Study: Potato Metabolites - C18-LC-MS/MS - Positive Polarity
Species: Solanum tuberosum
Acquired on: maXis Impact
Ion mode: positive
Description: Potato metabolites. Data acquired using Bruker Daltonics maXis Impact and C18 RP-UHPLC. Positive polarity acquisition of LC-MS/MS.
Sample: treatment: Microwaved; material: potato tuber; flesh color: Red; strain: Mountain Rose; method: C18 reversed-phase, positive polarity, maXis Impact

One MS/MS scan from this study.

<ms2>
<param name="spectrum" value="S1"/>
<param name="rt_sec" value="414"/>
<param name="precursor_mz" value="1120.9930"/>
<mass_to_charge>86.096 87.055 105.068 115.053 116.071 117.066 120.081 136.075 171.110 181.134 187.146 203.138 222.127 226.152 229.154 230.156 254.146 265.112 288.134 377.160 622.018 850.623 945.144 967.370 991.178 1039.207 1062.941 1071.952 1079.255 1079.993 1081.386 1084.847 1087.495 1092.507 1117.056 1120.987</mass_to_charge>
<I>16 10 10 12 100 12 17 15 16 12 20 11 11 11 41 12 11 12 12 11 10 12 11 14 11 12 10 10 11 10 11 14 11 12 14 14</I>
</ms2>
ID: Low-mass fragments fit 120.081 C8H10N+, 116.071 C5H10NO2+, 87.055 C3H7N2O+, 86.096 C5H12N+. Possible markers: 120.081 (phenylalanine immonium), 86.096 (leucine or isoleucine immonium). Formula: undetermined. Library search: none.
